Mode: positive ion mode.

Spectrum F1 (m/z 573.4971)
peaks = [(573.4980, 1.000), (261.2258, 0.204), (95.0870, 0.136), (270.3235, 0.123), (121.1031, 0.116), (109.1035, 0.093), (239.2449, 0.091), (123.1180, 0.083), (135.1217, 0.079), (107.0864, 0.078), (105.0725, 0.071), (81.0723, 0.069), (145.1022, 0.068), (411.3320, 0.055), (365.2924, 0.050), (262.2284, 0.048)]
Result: Low-mass fragments fit 145.1022 C11H13+, 107.0864 C8H11+. It comes off at 476 s.

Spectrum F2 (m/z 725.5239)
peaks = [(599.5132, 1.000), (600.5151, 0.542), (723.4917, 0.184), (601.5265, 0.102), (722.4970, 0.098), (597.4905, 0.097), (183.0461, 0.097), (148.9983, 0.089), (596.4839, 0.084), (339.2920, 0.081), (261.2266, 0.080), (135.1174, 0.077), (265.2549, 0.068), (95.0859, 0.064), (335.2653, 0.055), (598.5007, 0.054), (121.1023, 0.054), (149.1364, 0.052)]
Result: Low-mass fragments fit 135.1174 C10H15+, 95.0859 C7H11+. It comes off at 447 s.

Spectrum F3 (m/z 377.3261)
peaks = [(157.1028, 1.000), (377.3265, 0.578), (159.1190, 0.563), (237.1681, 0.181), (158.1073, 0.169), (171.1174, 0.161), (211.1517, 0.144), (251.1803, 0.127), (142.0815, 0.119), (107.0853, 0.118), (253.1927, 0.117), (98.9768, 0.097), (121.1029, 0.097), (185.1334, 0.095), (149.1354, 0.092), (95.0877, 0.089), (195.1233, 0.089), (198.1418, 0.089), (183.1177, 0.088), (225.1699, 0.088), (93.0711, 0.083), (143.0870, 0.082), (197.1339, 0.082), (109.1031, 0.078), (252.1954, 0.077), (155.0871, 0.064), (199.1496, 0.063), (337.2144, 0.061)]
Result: Low-mass fragments fit 171.1174 C13H15+, 107.0853 C8H11+. It comes off at 442 s.

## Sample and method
Source given for the study: food metagenome
MS platform: maXis
Preparation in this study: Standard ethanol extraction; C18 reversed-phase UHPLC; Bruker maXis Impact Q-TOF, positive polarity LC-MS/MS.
Method: C18 RP-UHPLC, positive mode, maXis Impact
Extract: ethanol
Treatment: cooked
Data set: GFOP - Food - Plate12 fruit vegetable
Keywords: Global FoodOmics, food, fruit, vegetable, GFOP, metabolome
